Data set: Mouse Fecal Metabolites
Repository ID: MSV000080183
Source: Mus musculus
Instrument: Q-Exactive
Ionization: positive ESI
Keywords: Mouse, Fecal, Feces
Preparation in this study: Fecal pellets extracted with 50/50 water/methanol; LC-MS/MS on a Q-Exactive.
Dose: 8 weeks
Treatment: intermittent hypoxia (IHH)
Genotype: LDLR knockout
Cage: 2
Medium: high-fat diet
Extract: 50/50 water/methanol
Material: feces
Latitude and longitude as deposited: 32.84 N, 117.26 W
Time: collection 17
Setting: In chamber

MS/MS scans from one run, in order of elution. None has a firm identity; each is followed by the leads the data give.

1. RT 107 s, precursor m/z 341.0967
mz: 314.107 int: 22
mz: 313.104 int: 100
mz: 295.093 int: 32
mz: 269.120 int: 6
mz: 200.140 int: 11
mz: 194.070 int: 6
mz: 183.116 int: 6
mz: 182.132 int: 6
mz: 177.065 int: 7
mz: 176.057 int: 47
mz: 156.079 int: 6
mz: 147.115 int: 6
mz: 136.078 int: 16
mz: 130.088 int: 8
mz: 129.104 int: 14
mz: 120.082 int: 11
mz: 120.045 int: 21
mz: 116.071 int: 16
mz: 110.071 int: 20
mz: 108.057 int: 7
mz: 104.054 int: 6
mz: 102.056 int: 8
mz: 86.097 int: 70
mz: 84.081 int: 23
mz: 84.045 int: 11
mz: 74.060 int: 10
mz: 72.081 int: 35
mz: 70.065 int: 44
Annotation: Likely formula C15H12N6O4 ([M+H]+, ion C15H13N6O4+).

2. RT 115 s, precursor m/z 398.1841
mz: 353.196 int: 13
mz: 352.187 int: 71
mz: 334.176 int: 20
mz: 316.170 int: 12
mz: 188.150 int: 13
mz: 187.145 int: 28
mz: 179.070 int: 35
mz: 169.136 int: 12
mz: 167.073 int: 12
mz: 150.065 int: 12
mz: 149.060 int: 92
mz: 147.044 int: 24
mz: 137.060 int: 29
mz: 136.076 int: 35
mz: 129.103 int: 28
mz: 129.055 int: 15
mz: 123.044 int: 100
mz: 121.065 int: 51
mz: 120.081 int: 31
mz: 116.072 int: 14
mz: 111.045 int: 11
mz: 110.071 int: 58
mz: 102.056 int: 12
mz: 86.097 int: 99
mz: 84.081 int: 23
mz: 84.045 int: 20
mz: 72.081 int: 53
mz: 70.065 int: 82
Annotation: By mass alone: 136.076 C8H10NO+, 129.103 C6H13N2O+, 120.081 C8H10N+, 86.097 C5H12N+, 84.081 C5H10N+, 84.045 C4H6NO+, 72.081 C4H10N+, 70.065 C4H8N+. Often a marker: 136.076 (tyrosine immonium), 120.081 (phenylalanine immonium), 86.097 (leucine or isoleucine immonium); isomers are possible. No formula scored well. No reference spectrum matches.

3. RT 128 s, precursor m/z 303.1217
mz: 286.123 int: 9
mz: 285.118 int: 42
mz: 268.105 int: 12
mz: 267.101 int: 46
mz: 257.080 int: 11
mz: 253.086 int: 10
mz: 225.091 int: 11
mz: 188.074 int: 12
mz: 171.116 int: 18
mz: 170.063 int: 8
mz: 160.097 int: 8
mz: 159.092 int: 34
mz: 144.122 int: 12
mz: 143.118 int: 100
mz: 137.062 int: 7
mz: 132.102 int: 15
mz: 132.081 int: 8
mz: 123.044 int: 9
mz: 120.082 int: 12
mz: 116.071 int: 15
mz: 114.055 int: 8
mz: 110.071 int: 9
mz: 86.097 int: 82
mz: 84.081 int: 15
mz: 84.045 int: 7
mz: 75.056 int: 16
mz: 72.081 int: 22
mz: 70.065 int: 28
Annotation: Precursor loses 2 H2O to 267.101, C2H6O to 257.080. By mass alone: 159.092 C10H11N2+, 132.081 C9H10N+, 116.071 C5H10NO2+, 114.055 C5H8NO2+, 86.097 C5H12N+, 84.081 C5H10N+, 84.045 C4H6NO+, 75.056 C2H7N2O+, 72.081 C4H10N+, 70.065 C4H8N+. Often a marker: 159.092 (tryptophan immonium), 86.097 (leucine or isoleucine immonium), 84.081 (lysine or pipecolate immonium); isomers are possible. No formula scored well. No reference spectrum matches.

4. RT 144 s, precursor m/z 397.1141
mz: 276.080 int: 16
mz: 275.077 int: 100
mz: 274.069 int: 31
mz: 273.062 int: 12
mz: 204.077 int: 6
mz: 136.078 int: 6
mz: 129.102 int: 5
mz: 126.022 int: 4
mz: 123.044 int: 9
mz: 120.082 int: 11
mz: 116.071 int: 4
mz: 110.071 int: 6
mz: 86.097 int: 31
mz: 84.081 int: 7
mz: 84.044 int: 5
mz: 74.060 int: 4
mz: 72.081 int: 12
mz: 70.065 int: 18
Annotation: Formula candidates: C20H18FN4O2S+ (score 0.89, explains 100%). If right, neutral C20H17FN4O2S, [M+H]+. If C20H18FN4O2S+: fragment formulas: 275.077 C13H12FN4S+, 273.062 C13H10FN4S+, 204.077 C10H10N3O2+, 123.044 C7H7O2+, 116.071 C5H10NO2+, 84.081 C5H10N+, 84.044 C4H6NO+, 74.060 C3H8NO+, 72.081 C4H10N+, 70.065 C4H8N+. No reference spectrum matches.

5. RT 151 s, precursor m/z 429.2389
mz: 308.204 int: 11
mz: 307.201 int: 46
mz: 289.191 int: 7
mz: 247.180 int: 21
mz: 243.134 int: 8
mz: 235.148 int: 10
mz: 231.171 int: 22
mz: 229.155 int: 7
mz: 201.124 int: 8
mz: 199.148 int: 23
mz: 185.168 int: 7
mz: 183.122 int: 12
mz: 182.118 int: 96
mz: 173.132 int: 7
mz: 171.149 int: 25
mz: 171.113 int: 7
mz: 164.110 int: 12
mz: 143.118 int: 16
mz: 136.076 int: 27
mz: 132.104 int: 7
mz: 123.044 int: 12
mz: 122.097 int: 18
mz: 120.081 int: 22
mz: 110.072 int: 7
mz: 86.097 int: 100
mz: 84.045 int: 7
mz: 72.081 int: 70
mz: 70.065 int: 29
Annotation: By mass alone: 143.118 C7H15N2O+, 136.076 C8H10NO+, 122.097 C8H12N+, 120.081 C8H10N+, 86.097 C5H12N+, 84.045 C4H6NO+, 72.081 C4H10N+, 70.065 C4H8N+. Often a marker: 136.076 (tyrosine immonium), 120.081 (phenylalanine immonium), 86.097 (leucine or isoleucine immonium); isomers are possible. Formula candidates: C24H33N2O5+ (score 0.39, explains 90%). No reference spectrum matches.

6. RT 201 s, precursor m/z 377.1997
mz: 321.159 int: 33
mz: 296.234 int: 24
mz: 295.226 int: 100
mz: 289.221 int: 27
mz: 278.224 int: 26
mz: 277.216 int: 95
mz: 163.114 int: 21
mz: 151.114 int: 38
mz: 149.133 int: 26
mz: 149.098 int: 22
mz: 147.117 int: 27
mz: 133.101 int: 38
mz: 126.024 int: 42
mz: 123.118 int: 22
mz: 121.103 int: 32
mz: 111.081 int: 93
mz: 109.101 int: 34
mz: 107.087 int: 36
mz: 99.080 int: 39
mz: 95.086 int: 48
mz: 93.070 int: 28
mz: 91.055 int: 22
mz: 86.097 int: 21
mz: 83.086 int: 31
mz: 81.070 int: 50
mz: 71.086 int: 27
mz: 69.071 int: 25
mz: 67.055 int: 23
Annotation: By mass alone: 149.133 C11H17+, 147.117 C11H15+, 133.101 C10H13+, 109.101 C8H13+, 95.086 C7H11+, 93.070 C7H9+, 91.055 C7H7+, 86.097 C5H12N+, 83.086 C6H11+, 81.070 C6H9+, 71.086 C5H11+, 69.071 C5H9+, 67.055 C5H7+. Often a marker: 91.055 (benzyl or tropylium), 86.097 (leucine or isoleucine immonium); isomers are possible. No formula scored well. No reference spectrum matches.

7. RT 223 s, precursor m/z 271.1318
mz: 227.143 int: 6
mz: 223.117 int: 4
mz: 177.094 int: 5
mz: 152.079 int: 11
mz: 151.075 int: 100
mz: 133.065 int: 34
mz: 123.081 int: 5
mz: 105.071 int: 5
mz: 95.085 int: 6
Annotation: Best ion formula, uncertain: C17H19O3+.
Peaks:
m/z 227.143 C16H19O+ (loss of CO2)
m/z 151.075 C9H11O2+ (loss of C8H8O)
m/z 133.065 C9H9O+ (loss of C8H10O2)
m/z 123.081 C8H11O+ (loss of C9H8O2)
m/z 95.085 C7H11+ (loss of C10H8O3)

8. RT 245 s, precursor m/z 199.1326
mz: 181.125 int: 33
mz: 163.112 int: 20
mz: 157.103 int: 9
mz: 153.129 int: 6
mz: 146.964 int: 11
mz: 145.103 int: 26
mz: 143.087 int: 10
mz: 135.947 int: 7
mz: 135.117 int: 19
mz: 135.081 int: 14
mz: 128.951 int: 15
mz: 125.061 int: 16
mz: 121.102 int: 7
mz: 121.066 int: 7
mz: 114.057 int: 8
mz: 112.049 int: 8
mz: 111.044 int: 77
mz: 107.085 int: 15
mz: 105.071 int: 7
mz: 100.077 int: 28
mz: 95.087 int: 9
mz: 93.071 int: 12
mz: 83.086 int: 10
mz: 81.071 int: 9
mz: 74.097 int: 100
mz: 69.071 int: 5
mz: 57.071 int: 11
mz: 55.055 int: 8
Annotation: Likely formula C11H18O3 ([M+H]+, ion C11H19O3+).

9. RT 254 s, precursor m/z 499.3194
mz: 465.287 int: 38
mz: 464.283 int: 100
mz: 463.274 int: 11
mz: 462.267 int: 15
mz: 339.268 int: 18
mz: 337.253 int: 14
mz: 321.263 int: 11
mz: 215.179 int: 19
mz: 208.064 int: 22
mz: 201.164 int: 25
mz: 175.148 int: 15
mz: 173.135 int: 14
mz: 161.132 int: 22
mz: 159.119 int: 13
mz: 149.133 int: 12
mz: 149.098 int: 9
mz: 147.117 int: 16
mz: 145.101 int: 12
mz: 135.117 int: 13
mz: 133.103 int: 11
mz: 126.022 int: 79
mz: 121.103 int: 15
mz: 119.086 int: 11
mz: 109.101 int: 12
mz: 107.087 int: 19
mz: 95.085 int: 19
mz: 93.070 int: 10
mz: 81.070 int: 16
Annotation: Likely formula C26H43NO5S ([M+NH4]+, ion C26H47N2O5S+).
Peaks:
m/z 464.283 C26H42NO4S+ (loss of H2O + NH3)
m/z 463.274 C26H41NO4S+•
m/z 339.268 C24H35O+ (loss of C2H12N2O4S)
m/z 215.179 C16H23+
m/z 208.064 C7H14NO4S+
m/z 201.164 C15H21+
m/z 175.148 C13H19+
m/z 173.135 C10H21S+
m/z 161.132 C12H17+
m/z 149.133 C11H17+
m/z 147.117 C11H15+
m/z 145.101 C11H13+
m/z 135.117 C10H15+
m/z 126.022 C2H8NO3S+
m/z 119.086 C9H11+
m/z 109.101 C8H13+
m/z 95.085 C7H11+
m/z 93.070 C7H9+
m/z 81.070 C6H9+

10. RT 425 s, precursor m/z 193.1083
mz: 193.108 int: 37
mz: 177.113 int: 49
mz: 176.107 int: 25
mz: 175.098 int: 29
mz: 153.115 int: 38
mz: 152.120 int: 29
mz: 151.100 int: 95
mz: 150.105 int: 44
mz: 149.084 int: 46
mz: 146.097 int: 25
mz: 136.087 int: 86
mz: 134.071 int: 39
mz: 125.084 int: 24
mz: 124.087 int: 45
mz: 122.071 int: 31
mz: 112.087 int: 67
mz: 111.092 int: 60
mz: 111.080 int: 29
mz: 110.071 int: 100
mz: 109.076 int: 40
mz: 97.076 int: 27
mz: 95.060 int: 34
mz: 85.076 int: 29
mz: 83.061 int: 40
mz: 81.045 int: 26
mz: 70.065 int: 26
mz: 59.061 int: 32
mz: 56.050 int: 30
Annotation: Best ion formula, uncertain: C9H13N4O+. The call may need more than this one scan.
Peaks:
m/z 193.108 C9H13N4O+ (precursor)
m/z 175.098 C9H11N4+ (loss of H2O)
m/z 136.087 C7H10N3+ (loss of C2H3NO)
m/z 134.071 C7H8N3+ (loss of C2H5NO)
m/z 124.087 C6H10N3+ (loss of C3H3NO)
m/z 122.071 C6H8N3+ (loss of C3H5NO)
m/z 112.087 C5H10N3+ (loss of C4H3NO)
m/z 111.092 C6H11N2+ (loss of C3H2N2O)
m/z 111.080 C7H11O+ (loss of C2H2N4)
m/z 110.071 C5H8N3+ (loss of C4H5NO)
m/z 109.076 C6H9N2+ (loss of C3H4N2O)
m/z 97.076 C5H9N2+ (loss of C4H4N2O)
m/z 95.060 C5H7N2+ (loss of C4H6N2O)
m/z 85.076 C4H9N2+ (loss of C5H4N2O)
m/z 83.061 C4H7N2+ (loss of C5H6N2O)
m/z 81.045 C4H5N2+ (loss of C5H8N2O)
m/z 70.065 C4H8N+ (loss of C5H5N3O)
m/z 59.061 C2H7N2+ (loss of C7H6N2O)
m/z 56.050 C3H6N+ (loss of C6H7N3O)

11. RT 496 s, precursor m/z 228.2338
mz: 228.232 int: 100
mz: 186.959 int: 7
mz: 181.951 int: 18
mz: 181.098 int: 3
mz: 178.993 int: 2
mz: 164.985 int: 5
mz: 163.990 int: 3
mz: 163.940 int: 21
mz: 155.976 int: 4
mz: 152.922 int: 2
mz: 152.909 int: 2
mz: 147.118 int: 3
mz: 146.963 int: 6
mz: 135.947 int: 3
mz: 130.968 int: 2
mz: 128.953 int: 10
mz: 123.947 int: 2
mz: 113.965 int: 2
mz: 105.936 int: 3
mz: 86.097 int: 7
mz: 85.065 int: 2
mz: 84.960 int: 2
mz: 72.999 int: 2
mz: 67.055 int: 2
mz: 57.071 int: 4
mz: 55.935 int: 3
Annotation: Likely inorganic or metal-containing ion.
